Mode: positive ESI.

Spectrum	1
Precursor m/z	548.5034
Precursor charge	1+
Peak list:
530.5297; 67
475.4146; 59 "C31H55O3+"
419.3524; 605 "C27H47O3+"
205.1228; 76 "C13H17O2+"
184.0735; 39
167.0705; 450 "C9H11O3+"
163.1124; 48 "C11H15O+"
149.0599; 1000 "C9H9O2+"
143.0164; 21
107.0496; 470 "C7H7O+"
ID: [M+NH4]+ of C35H62O3; probably Irganox 1076, CCCCCCCCCCCCCCCCCCOC(=O)CCc1cc(C(C)(C)C)c(O)c(C(C)(C)C)c1 or a near isomer. Likely class: Fatty Acyls. Estimated probability 0.73. Eluted at 1141 s.
Chance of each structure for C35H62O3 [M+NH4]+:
  Irganox 1076, CCCCCCCCCCCCCCCCCCOC(=O)CCc1cc(C(C)(C)C)c(O)c(C(C)(C)C)c1: 0.73
  octadecyl 3-(2,3-ditert-butyl-4-hydroxyphenyl)propanoate, CCCCCCCCCCCCCCCCCCOC(=O)CCc1ccc(O)c(C(C)(C)C)c1C(C)(C)C: 0.05
  something else: 0.22

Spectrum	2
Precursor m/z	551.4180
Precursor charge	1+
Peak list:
495.2664; 430
488.3500; 1000 "C26H51NO5P+"
439.2039; 70
408.3836; 503 "C26H50NO2+"
390.3734; 369 "C26H48NO+"
264.2686; 589 "C18H34N+"
ID: Tentative composition C28H60N2O6P+. Estimated probability 0.63. Eluted at 1146 s.

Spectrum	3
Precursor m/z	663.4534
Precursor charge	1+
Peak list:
663.4538; 345 "C42H64O4P+ (precursor)"
607.3912; 1000 "C38H56O4P+"
551.3286; 952 "C34H48O4P+"
495.2659; 265 "C30H40O4P+"
184.0730; 20
ID: [M+H]+ of C42H63O4P, probably Tris(2,4-di-tert-butylphenyl)phosphate, CC(C)(C)c1ccc(OP(=O)(Oc2ccc(C(C)(C)C)cc2C(C)(C)C)Oc2ccc(C(C)(C)C)cc2C(C)(C)C)c(C(C)(C)C)c1. Likely class: Organic phosphoric acids and derivatives. Estimated probability 0.78. Eluted at 1146 s.
Chance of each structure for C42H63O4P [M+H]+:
  Tris(2,4-di-tert-butylphenyl)phosphate, CC(C)(C)c1ccc(OP(=O)(Oc2ccc(C(C)(C)C)cc2C(C)(C)C)Oc2ccc(C(C)(C)C)cc2C(C)(C)C)c(C(C)(C)C)c1: 0.78
  something else: 0.22

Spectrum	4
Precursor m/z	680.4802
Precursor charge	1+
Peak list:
663.4537; 891 "C42H64O4P+"
607.3907; 1000 "C38H56O4P+"
551.3286; 269 "C34H48O4P+"
495.2666; 23
184.0737; 105
ID: [M+NH4]+ of C42H63O4P; probably Tris(2,4-di-tert-butylphenyl)phosphate, CC(C)(C)c1ccc(OP(=O)(Oc2ccc(C(C)(C)C)cc2C(C)(C)C)Oc2ccc(C(C)(C)C)cc2C(C)(C)C)c(C(C)(C)C)c1 or a near isomer. Likely class: Organic phosphoric acids and derivatives. Estimated probability 0.76. Eluted at 1147 s.
Chance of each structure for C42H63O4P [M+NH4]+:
  Tris(2,4-di-tert-butylphenyl)phosphate, CC(C)(C)c1ccc(OP(=O)(Oc2ccc(C(C)(C)C)cc2C(C)(C)C)Oc2ccc(C(C)(C)C)cc2C(C)(C)C)c(C(C)(C)C)c1: 0.40
  tris(3,5-ditert-butylphenyl) phosphate, CC(C)(C)c1cc(OP(=O)(Oc2cc(C(C)(C)C)cc(C(C)(C)C)c2)Oc2cc(C(C)(C)C)cc(C(C)(C)C)c2)cc(C(C)(C)C)c1: 0.04
  something else: 0.56

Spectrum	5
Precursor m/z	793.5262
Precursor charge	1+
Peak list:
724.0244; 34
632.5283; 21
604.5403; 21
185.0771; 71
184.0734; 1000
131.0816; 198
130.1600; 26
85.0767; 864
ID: Small ions: 131.0816 C5H11N2O2+, 85.0767 C4H9N2+. No formula scored well. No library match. Eluted at 1148 s.

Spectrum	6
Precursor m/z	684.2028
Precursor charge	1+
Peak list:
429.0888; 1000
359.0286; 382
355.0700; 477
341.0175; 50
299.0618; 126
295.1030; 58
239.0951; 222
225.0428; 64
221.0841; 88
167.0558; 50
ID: Reads as siloxane background ion. Estimated probability 0.95. Eluted at 1149 s.

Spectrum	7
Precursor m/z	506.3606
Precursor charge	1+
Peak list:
488.3497; 302 "C26H51NO5P+"
408.3834; 273 "C26H50NO2+"
390.3729; 359
264.2686; 1000 "C18H34N+"
247.2420; 23
168.1383; 22
144.1383; 30
ID: Likely the lipid CerP 26:1;O2 (C26H52NO6P, [M+H]+). Estimated probability 0.80. Eluted at 1150 s.

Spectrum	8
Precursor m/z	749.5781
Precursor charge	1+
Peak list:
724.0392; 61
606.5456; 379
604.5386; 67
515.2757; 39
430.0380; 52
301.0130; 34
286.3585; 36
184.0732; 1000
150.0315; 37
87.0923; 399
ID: Small ions: 87.0923 C4H11N2+. Ranked ion formulas (unconfirmed): C40H82N2O8P+ (score 0.10, explains 77%). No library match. Eluted at 1157 s.

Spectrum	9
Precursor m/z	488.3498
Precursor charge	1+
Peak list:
488.3511; 225 "C26H51NO5P+ (precursor)"
390.3724; 223
264.2687; 1000 "C18H34N+"
ID: Likely the lipid CerP 26:1;O2 (C26H52NO6P, [M+H-H2O]+). Estimated probability 0.88. Eluted at 1157 s.

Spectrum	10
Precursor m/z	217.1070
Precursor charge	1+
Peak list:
217.1074; 1000 "C10H17O5+ (precursor)"
199.0974; 99 "C10H15O4+"
173.0810; 730 "C8H13O4+"
155.0705; 421 "C8H11O3+"
129.0550; 130 "C6H9O3+"
111.0445; 257 "C6H7O2+"
101.0602; 31 "C5H9O2+"
89.0604; 114 "C4H9O2+"
78.9765; 23
52.9902; 22
ID: The ion is C10H17O5+. A better scan would help confirm this. Estimated probability 0.97. Eluted at 1159 s.

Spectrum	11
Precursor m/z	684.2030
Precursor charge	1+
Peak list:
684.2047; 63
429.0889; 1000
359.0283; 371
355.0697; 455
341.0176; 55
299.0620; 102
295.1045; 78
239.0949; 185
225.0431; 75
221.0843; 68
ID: Reads as siloxane background ion. Estimated probability 0.95. Eluted at 1160 s.

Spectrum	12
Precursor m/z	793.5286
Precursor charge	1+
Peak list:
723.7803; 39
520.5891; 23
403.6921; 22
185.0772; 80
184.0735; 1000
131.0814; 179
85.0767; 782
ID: Small ions: 131.0814 C5H11N2O2+, 85.0767 C4H9N2+. No formula scored well. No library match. Eluted at 1160 s.

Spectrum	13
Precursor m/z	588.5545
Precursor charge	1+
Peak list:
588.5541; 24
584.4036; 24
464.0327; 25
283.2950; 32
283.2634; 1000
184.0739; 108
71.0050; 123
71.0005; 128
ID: Ranked ion formulas (unconfirmed): C35H74NO5+ (score 0.38, explains 68%). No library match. Eluted at 1160 s.

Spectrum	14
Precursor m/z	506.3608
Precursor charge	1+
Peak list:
488.3500; 286 "C26H51NO5P+"
408.3837; 265 "C26H50NO2+"
390.3731; 340
264.2688; 1000 "C18H34N+"
247.2417; 23
144.1384; 27
ID: Likely the lipid CerP 26:1;O2 (C26H52NO6P, [M+H]+). Estimated probability 0.80. Eluted at 1161 s.

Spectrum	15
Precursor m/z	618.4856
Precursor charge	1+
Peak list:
600.4760; 315 "C34H67NO5P+"
554.1097; 25
520.5087; 275 "C34H66NO2+"
502.4988; 324
474.4647; 21
474.2861; 20
344.1405; 22
264.2687; 1000 "C18H34N+"
184.0739; 121
71.0027; 249
ID: Likely the lipid CerP 34:1;O2 (C34H68NO6P, [M+H]+). A better scan would help confirm this. Estimated probability 0.74. Eluted at 1162 s.

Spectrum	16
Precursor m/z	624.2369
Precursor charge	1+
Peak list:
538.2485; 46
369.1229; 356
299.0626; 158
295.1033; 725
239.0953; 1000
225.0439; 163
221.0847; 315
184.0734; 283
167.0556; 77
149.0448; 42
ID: Reads as siloxane background ion. Estimated probability 0.95. Eluted at 1162 s.

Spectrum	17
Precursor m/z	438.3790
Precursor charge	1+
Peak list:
421.3540; 22
239.1491; 1000 "C10H23O6+"
195.1236; 25
177.1123; 77
151.0976; 27
133.0862; 312
89.0603; 177
ID: C23H52NO6+; most likely C23H48O6 as [M+NH4]+. No structure assigned. Likely class: Organooxygen compounds. Estimated probability 0.87. Eluted at 1163 s.
Chance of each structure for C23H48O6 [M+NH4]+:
  2-[2-[2-[2-(2-tridecoxyethoxy)ethoxy]ethoxy]ethoxy]ethanol, CCCCCCCCCCCCCOCCOCCOCCOCCOCCO: 0.20
  CCCCCCCCCCCC(C)OCCOCCOCCOCCOCCO (in silico): 0.11
  something else: 0.69

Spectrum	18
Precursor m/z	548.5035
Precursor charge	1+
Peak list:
475.4133; 52
419.3522; 577 "C27H47O3+"
264.2688; 28
205.1226; 195 "C13H17O2+"
184.0735; 22
167.0704; 500 "C9H11O3+"
163.1120; 155 "C11H15O+"
149.0599; 1000 "C9H9O2+"
107.0496; 507 "C7H7O+"
57.0707; 26
ID: [M+NH4]+ of C35H62O3; probably Irganox 1076, CCCCCCCCCCCCCCCCCCOC(=O)CCc1cc(C(C)(C)C)c(O)c(C(C)(C)C)c1 or a near isomer. Likely class: Fatty Acyls. Estimated probability 0.73. Eluted at 1164 s.
Chance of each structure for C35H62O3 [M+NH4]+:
  Irganox 1076, CCCCCCCCCCCCCCCCCCOC(=O)CCc1cc(C(C)(C)C)c(O)c(C(C)(C)C)c1: 0.73
  octadecyl 3-(2,3-ditert-butyl-4-hydroxyphenyl)propanoate, CCCCCCCCCCCCCCCCCCOC(=O)CCc1ccc(O)c(C(C)(C)C)c1C(C)(C)C: 0.05
  something else: 0.22

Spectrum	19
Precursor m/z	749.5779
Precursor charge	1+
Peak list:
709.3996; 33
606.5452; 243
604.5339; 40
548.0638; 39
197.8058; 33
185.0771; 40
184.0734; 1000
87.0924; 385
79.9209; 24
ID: Small ions: 87.0924 C4H11N2+. Ranked ion formulas (unconfirmed): C40H82N2O8P+ (score 0.10, explains 78%). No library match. Eluted at 1168 s.

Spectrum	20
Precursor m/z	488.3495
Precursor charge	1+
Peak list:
488.3497; 206 "C26H51NO5P+ (precursor)"
390.3735; 217 "C26H48NO+"
264.2686; 1000 "C18H34N+"
144.1385; 21
ID: Likely the lipid CerP 26:1;O2 (C26H52NO6P, [M+H-H2O]+). Estimated probability 0.87. Eluted at 1169 s.

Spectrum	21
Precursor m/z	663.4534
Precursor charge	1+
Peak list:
663.4539; 319 "C42H64O4P+ (precursor)"
607.3914; 1000 "C38H56O4P+"
551.3287; 913 "C34H48O4P+"
495.2662; 271 "C30H40O4P+"
ID: [M+H]+ of C42H63O4P, probably Tris(2,4-di-tert-butylphenyl)phosphate, CC(C)(C)c1ccc(OP(=O)(Oc2ccc(C(C)(C)C)cc2C(C)(C)C)Oc2ccc(C(C)(C)C)cc2C(C)(C)C)c(C(C)(C)C)c1. Likely class: Organic phosphoric acids and derivatives. Estimated probability 0.78. Eluted at 1169 s.
Chance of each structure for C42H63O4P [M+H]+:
  Tris(2,4-di-tert-butylphenyl)phosphate, CC(C)(C)c1ccc(OP(=O)(Oc2ccc(C(C)(C)C)cc2C(C)(C)C)Oc2ccc(C(C)(C)C)cc2C(C)(C)C)c(C(C)(C)C)c1: 0.78
  something else: 0.22

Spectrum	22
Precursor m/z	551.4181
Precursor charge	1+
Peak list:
495.2669; 429
488.3499; 1000 "C26H51NO5P+"
439.1983; 69
408.3833; 450 "C26H50NO2+"
390.3730; 347 "C26H48NO+"
264.2685; 626 "C18H34N+"
247.2435; 21
70.9790; 64
70.9747; 71
ID: Tentative composition C28H60N2O6P+. Estimated probability 0.63. Eluted at 1169 s.

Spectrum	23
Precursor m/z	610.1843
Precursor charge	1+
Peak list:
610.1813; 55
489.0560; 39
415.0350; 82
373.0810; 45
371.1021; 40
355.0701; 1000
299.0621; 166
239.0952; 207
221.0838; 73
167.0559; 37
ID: Reads as siloxane background ion. Estimated probability 0.95. Eluted at 1169 s.

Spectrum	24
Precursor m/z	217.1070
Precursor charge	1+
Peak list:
217.1073; 1000 "C10H17O5+ (precursor)"
199.0973; 125 "C10H15O4+"
173.0810; 817 "C8H13O4+"
155.0704; 349 "C8H11O3+"
129.0552; 102 "C6H9O3+"
111.0445; 244 "C6H7O2+"
101.0606; 21
89.0603; 31
ID: Tentatively Lactone G (AA-DEG), O=C1CCCCC(=O)OCCOCCO1 (C10H16O5, [M+H]+). A better scan would help confirm this. Estimated probability 0.58. Eluted at 1169 s.
Chance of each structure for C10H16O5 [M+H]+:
  Lactone G (AA-DEG), O=C1CCCCC(=O)OCCOCCO1: 0.58
  something else: 0.42

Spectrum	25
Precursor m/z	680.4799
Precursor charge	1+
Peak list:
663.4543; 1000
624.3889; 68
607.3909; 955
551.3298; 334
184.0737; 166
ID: Precursor loses NH3 to 663.4543. Ranked ion formulas (unconfirmed): C42H67NO4P+ (score 0.82, explains 89%). Under C42H67NO4P+: assigned ions: 663.4543 C42H64O4P+, 607.3909 C38H56O4P+, 551.3298 C34H48O4P+. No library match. Eluted at 1169 s.

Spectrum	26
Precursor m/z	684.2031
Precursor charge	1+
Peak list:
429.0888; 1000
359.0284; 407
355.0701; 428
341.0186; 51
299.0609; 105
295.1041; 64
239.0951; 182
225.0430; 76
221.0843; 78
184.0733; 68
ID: Reads as siloxane background ion. Estimated probability 0.95. Eluted at 1170 s.

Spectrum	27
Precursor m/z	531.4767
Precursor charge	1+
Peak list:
433.3847; 144 "C32H49+"
419.3535; 107 "C27H47O3+"
205.1229; 59 "C13H17O2+"
184.0739; 107
167.0703; 365 "C9H11O3+"
163.1120; 133 "C11H15O+"
149.0598; 1000 "C9H9O2+"
107.0496; 778 "C7H7O+"
105.0011; 148
71.0863; 46 "C5H11+"
ID: [M+H]+ of C35H62O3; probably Irganox 1076, CCCCCCCCCCCCCCCCCCOC(=O)CCc1cc(C(C)(C)C)c(O)c(C(C)(C)C)c1 or a near isomer. Likely class: Fatty Acyls. Estimated probability 0.74. Eluted at 1171 s.
Chance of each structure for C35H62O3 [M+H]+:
  Irganox 1076, CCCCCCCCCCCCCCCCCCOC(=O)CCc1cc(C(C)(C)C)c(O)c(C(C)(C)C)c1: 0.74
  octadecyl 3-[3,5-di(butan-2-yl)-4-hydroxyphenyl]propanoate, CCCCCCCCCCCCCCCCCCOC(=O)CCc1cc(C(C)CC)c(O)c(C(C)CC)c1: 0.04
  something else: 0.22

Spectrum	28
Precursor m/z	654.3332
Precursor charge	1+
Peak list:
637.3054; 1000 "C33H51O8P2+"
581.2431; 386 "C29H43O8P2+"
361.1136; 25
337.2740; 411 "C21H37O3+"
250.0625; 31
184.0737; 154
ID: Tentatively CC(C)(C)c1ccc(OP2(=O)OCC3(CO2)COP(=O)(Oc2ccc(C(C)(C)C)cc2C(C)(C)C)OC3)c(C(C)(C)C)c1 (C33H50O8P2, [M+NH4]+). A better scan would help confirm this. Estimated probability 0.60. Eluted at 1172 s.
Chance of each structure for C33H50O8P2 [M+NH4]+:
  CC(C)(C)c1ccc(OP2(=O)OCC3(CO2)COP(=O)(Oc2ccc(C(C)(C)C)cc2C(C)(C)C)OC3)c(C(C)(C)C)c1: 0.60
  something else: 0.40

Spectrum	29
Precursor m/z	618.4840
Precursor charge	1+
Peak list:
600.4731; 255
520.5090; 295 "C34H66NO2+"
502.4988; 317
264.2965; 32
264.2685; 1000 "C18H34N+"
184.0738; 128
88.0763; 478 "C4H10NO+"
70.0657; 22
ID: Likely the lipid CerP 34:1;O2 (C34H68NO6P, [M+H]+). Estimated probability 0.78. Eluted at 1173 s.

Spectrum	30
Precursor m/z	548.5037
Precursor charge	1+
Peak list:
475.4154; 48 "C31H55O3+"
419.3521; 579 "C27H47O3+"
219.1741; 24
205.1226; 50 "C13H17O2+"
167.0704; 518 "C9H11O3+"
163.1118; 37
149.0599; 1000 "C9H9O2+"
107.0496; 648 "C7H7O+"
ID: [M+NH4]+ of C35H62O3; probably Irganox 1076, CCCCCCCCCCCCCCCCCCOC(=O)CCc1cc(C(C)(C)C)c(O)c(C(C)(C)C)c1 or a near isomer. Likely class: Fatty Acyls. Estimated probability 0.73. Eluted at 1175 s.
Chance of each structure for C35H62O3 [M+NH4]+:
  Irganox 1076, CCCCCCCCCCCCCCCCCCOC(=O)CCc1cc(C(C)(C)C)c(O)c(C(C)(C)C)c1: 0.73
  octadecyl 3-(2,3-ditert-butyl-4-hydroxyphenyl)propanoate, CCCCCCCCCCCCCCCCCCOC(=O)CCc1ccc(O)c(C(C)(C)C)c1C(C)(C)C: 0.05
  something else: 0.22

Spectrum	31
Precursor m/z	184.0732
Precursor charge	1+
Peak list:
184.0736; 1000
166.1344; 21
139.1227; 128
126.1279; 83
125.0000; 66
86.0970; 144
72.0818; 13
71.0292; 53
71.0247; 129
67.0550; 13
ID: The ion is C5H15NO4P+. A better scan would help confirm this. Eluted at 1178 s.

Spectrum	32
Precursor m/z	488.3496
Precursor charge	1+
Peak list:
488.3510; 251 "C26H51NO5P+ (precursor)"
390.3734; 258 "C26H48NO+"
264.2687; 1000 "C18H34N+"
ID: Likely the lipid CerP 26:1;O2 (C26H52NO6P, [M+H-H2O]+). Estimated probability 0.87. Eluted at 1180 s.

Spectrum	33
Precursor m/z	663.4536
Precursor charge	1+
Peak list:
663.4539; 334 "C42H64O4P+ (precursor)"
607.3915; 1000 "C38H56O4P+"
551.3289; 906 "C34H48O4P+"
495.2661; 292 "C30H40O4P+"
ID: [M+H]+ of C42H63O4P, probably Tris(2,4-di-tert-butylphenyl)phosphate, CC(C)(C)c1ccc(OP(=O)(Oc2ccc(C(C)(C)C)cc2C(C)(C)C)Oc2ccc(C(C)(C)C)cc2C(C)(C)C)c(C(C)(C)C)c1. Likely class: Organic phosphoric acids and derivatives. Estimated probability 0.78. Eluted at 1180 s.
Chance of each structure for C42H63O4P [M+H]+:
  Tris(2,4-di-tert-butylphenyl)phosphate, CC(C)(C)c1ccc(OP(=O)(Oc2ccc(C(C)(C)C)cc2C(C)(C)C)Oc2ccc(C(C)(C)C)cc2C(C)(C)C)c(C(C)(C)C)c1: 0.78
  something else: 0.22

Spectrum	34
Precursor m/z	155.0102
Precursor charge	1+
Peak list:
155.0104; 281 "C3H8O5P+ (precursor)"
137.1072; 34
114.0921; 29
109.1020; 113
98.9847; 1000 "H4O4P+"
67.0551; 59
57.0346; 65 "C3H5O+"
ID: Tentative composition C3H8O5P+. The call may need more than this one scan. Estimated probability 0.83. Eluted at 1180 s.
Chance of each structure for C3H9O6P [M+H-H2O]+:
  Glycerol 3-phosphate, O=P(O)(O)OCC(O)CO: 0.28
  something else: 0.72

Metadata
Mass spectrometer: Q Exactive
Preparation in this study: Mouse whole brain chloroform lipid extract diluted 3x; reverse phase LC, Q Exactive, positive electrospray, MS/MS with inclusion list at several collision energies.
Run details: run type: standard; material: lipid standard mix; method: reverse phase LC, Q Exactive, positive mode
Dataset: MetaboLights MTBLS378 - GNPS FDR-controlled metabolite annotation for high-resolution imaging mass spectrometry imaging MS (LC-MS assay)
